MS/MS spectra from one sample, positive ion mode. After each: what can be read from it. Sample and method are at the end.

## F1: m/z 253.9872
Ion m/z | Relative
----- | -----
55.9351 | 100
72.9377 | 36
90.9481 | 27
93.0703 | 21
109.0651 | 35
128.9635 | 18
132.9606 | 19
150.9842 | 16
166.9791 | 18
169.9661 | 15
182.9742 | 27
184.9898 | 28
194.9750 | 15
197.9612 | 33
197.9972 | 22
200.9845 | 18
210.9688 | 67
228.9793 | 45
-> Reads as inorganic or metal-containing ion. Observed at 0.9 min.

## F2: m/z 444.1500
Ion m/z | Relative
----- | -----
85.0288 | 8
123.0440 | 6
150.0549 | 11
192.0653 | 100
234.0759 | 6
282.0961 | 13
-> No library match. No confident formula. Low-mass fragments fit 123.0440 C7H7O2+, 85.0288 C4H5O2+. Observed at 1.1 min.

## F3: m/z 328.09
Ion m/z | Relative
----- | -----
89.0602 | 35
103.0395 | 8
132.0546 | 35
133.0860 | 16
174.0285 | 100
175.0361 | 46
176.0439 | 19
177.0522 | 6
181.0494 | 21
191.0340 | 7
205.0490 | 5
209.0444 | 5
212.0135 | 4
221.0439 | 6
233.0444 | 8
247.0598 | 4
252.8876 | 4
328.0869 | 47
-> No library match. No confident formula. Low-mass fragments fit 103.0395 C4H7O3+, 89.0602 C4H9O2+. Possible markers: 89.0602 (polyethylene glycol unit). Observed at 1.3 min.

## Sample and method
Species: Euphorbiaceae
Mass spectrometer: Q-Exactive Plus
Study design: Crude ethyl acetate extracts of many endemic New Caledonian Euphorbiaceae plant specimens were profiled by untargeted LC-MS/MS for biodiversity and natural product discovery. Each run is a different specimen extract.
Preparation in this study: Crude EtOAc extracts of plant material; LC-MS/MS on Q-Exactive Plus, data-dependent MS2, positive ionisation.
Setting: New Caledonia
Method: Q-Exactive Plus, ddMS2, positive mode
Material: plant crude extract
Extract: ethyl acetate
Study: New Caledonian Euphorbiaceae part2
Accession: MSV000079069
